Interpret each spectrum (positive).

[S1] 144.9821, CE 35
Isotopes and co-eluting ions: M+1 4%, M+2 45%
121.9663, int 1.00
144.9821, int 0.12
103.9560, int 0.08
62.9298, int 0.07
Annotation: Likely inorganic or metal-containing ion. It comes off at 14.5 min.

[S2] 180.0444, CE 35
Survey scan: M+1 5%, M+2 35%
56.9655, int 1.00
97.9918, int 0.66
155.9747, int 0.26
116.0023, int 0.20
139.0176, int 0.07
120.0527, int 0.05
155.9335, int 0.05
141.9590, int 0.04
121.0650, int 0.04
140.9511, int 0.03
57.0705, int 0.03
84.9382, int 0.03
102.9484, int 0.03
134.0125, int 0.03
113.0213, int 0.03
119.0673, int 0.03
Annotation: Reads as calcium adduct ion (CaC6H10N3O+). This scan alone may not settle the call. It comes off at 14.4 min.

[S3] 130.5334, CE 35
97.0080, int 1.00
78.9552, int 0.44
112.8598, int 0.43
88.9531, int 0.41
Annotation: Likely inorganic or metal-containing ion. It comes off at 14.5 min.

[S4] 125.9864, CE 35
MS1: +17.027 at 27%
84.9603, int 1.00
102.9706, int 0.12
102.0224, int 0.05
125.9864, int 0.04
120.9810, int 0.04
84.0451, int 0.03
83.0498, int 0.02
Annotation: Reads as calcium adduct ion (CaC3H4NO2+). It comes off at 14.5 min.

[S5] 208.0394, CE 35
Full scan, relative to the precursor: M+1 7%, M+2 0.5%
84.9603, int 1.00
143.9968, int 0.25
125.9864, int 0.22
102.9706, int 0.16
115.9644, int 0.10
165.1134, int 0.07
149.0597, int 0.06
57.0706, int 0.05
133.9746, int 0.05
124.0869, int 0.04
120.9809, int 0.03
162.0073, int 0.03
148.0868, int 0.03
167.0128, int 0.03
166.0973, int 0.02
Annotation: Reads as calcium adduct ion (CaC7H10N3O2+). It comes off at 14.5 min.

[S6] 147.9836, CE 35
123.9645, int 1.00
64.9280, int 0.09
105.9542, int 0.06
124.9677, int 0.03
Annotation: Likely inorganic or metal-containing ion. It comes off at 14.5 min.

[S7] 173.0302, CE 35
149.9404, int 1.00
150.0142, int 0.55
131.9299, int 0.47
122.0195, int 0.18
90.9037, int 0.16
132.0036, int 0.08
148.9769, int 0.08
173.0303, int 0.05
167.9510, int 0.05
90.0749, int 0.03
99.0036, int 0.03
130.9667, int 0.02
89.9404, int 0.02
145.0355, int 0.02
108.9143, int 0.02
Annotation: Likely inorganic or metal-containing ion. This scan alone may not settle the call. The spectrum may be mixed. It comes off at 14.6 min.

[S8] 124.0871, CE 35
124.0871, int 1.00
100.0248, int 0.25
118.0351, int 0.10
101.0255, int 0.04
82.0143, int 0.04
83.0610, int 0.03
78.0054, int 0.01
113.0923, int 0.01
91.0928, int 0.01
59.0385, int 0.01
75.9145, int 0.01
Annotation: Composition C6H10N3+; not identified further. The spectrum may be mixed. It comes off at 14.4 min.

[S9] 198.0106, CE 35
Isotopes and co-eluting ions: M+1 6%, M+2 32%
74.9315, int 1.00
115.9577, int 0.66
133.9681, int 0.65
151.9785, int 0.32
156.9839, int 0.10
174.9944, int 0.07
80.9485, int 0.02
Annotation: Likely inorganic or metal-containing ion. It comes off at 14.5 min.

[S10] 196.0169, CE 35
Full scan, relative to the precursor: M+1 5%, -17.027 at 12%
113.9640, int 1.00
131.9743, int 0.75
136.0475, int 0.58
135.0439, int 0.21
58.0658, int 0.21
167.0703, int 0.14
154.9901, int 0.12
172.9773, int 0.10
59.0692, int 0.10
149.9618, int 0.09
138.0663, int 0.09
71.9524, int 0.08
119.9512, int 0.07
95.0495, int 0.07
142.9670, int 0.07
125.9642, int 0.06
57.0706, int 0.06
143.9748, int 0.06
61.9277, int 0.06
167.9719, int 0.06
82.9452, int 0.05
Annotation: Likely inorganic or metal-containing ion. It comes off at 14.5 min.

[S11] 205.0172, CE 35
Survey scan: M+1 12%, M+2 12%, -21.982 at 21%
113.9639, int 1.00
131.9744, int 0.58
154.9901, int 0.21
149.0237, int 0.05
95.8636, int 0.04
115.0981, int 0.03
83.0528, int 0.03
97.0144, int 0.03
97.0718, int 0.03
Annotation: Likely inorganic or metal-containing ion. It comes off at 14.5 min.

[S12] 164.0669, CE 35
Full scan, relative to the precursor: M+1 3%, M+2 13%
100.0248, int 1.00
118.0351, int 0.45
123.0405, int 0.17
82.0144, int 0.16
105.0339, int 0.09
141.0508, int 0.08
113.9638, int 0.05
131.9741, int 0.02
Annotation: Reads as magnesium adduct ion (MgC6H10N3O+). It comes off at 14.4 min.

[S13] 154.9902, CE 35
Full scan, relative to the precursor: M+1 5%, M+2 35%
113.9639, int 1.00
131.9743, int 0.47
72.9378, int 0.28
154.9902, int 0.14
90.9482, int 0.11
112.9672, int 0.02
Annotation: Likely inorganic or metal-containing ion. It comes off at 14.5 min.

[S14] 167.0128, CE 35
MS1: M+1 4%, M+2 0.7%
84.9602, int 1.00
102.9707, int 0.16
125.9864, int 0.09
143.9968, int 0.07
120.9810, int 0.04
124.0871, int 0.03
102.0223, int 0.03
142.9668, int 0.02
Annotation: Likely inorganic or metal-containing ion. It comes off at 14.6 min.

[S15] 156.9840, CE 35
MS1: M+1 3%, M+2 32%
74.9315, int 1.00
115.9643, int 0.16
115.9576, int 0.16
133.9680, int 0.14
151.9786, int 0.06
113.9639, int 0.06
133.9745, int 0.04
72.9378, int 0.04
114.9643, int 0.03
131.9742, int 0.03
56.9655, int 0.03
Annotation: Likely inorganic or metal-containing ion. It comes off at 14.5 min.

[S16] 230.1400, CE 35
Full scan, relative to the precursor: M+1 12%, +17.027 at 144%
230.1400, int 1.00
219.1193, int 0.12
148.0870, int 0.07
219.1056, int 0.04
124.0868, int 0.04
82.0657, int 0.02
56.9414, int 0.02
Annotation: Composition C12H16N5+; not identified further. This scan alone may not settle the call. It comes off at 14.5 min.

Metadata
Acquired on: Thermo Q Exactive HF hybrid Orbitrap
Run type: pooled QC
Sample metadata: material: Phytoplankton
Dataset: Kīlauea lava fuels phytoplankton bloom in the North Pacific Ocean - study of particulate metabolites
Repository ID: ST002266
